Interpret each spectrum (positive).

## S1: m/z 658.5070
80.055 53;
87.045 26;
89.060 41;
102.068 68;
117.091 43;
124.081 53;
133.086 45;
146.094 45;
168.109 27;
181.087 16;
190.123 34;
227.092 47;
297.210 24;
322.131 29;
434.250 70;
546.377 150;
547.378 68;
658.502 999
Small ions: 133.086 C6H13O3+, 117.091 C6H13O2+, 89.060 C4H9O2+. Possible markers: 133.086 (polyethylene glycol unit), 89.060 (polyethylene glycol unit). No formula scored well. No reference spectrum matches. Observed at 407 s.

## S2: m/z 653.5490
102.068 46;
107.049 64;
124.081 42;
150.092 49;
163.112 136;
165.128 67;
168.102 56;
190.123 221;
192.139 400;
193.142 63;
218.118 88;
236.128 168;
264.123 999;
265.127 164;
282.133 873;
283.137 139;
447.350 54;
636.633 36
Small ions: 165.128 C11H17O+, 163.112 C11H15O+, 107.049 C7H7O+. No formula scored well. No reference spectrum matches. Observed at 407 s.

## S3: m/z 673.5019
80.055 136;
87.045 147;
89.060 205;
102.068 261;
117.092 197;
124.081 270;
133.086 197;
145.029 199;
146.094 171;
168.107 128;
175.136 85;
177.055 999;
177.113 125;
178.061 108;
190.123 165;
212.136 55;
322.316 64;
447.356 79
Best ion formula, uncertain: C39H70NaO7+. Another ion of the same compound would help confirm this. (p = 0.66). Observed at 408 s.
Annotated peaks: 177.055 = C10H9O3+; 145.029 = C9H5O2+; 87.045 = C4H7O2+

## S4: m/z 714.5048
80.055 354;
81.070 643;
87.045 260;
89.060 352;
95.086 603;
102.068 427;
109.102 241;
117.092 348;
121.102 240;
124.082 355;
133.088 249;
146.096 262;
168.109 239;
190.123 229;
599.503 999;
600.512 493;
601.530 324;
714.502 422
The ion is C39H73NO8P+. Likely class: Glycerophospholipids. A better scan would help confirm this. (p = 0.91). Observed at 412 s.
Annotated peaks: 714.502 = precursor; 600.512 = C35H71NO4P+; 190.123 = C12H16NO+; 95.086 = C7H11+; 87.045 = C4H7O2+; 81.070 = C6H9+

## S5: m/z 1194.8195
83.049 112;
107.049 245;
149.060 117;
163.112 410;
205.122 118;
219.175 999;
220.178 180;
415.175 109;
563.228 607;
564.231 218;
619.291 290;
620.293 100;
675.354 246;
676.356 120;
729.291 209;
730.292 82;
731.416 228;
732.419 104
[M+NH4]+ of C73H108O12, probably Antioxidant 1010, CC(C)(C)c1cc(CCC(=O)OCC(COC(=O)CCc2cc(C(C)(C)C)c(O)c(C(C)(C)C)c2)(COC(=O)CCc2cc(C(C)(C)C)c(O)c(C(C)(C)C)c2)COC(=O)CCc2cc(C(C)(C)C)c(O)c(C(C)(C)C)c2)cc(C(C)(C)C)c1O. (p = 0.83). Observed at 416 s.
Annotated peaks: 731.416 = C44H59O9+; 729.291 = C41H45O12+; 675.354 = C40H51O9+; 415.175 = C23H27O7+; 219.175 = C15H23O+; 205.122 = C13H17O2+; 163.112 = C11H15O+; 149.060 = C9H9O2+; 107.049 = C7H7O+ hydroxybenzyl; 83.049 = C5H7O+
Possible structures for C73H108O12 [M+NH4]+ (probability): Antioxidant 1010, CC(C)(C)c1cc(CCC(=O)OCC(COC(=O)CCc2cc(C(C)(C)C)c(O)c(C(C)(C)C)c2)(COC(=O)CCc2cc(C(C)(C)C)c(O)c(C(C)(C)C)c2)COC(=O)CCc2cc(C(C)(C)C)c(O)c(C(C)(C)C)c2)cc(C(C)(C)C)c1O, p=0.83; other, p=0.17

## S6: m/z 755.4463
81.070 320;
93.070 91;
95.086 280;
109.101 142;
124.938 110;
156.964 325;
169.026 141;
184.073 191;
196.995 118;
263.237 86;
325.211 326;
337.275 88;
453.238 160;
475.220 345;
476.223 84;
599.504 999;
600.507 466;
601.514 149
Small ions: 109.101 C8H13+, 95.086 C7H11+, 93.070 C7H9+, 81.070 C6H9+. No formula scored well. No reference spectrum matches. Observed at 416 s.

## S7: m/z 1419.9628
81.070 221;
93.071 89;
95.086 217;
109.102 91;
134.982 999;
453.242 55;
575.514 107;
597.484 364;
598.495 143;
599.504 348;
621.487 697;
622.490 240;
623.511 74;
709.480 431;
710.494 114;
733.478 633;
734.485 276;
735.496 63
Small ions: 95.086 C7H11+, 81.070 C6H9+. No formula scored well. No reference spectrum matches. Observed at 419 s.

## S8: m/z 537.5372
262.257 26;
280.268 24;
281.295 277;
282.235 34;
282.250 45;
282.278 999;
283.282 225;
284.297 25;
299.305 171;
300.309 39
Tentatively N-[2-(hexadecanoylamino)ethyl]hexadecanamide, CCCCCCCCCCCCCCCC(=O)NCCNC(=O)CCCCCCCCCCCCCCC or a related isomer (C34H68N2O2, [M+H]+). Likely class: Fatty Acyls. (p = 0.68). Observed at 420 s.
Annotated peaks: 299.305 = C18H39N2O+; 282.278 = C18H36NO+; 281.295 = C18H37N2+
Possible structures for C34H68N2O2 [M+H]+ (probability): N-[2-(hexadecanoylamino)ethyl]hexadecanamide, CCCCCCCCCCCCCCCC(=O)NCCNC(=O)CCCCCCCCCCCCCCC, p=0.68; other, p=0.32

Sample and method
Organism or sample type: Zea mays
MS platform: Q-Exactive
Preparation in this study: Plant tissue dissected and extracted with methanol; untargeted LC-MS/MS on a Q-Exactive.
Extract: methanol
Treatment: untreated control
Material: corn plant tissue
Project: Corn-Bacillus Interaction V
MassIVE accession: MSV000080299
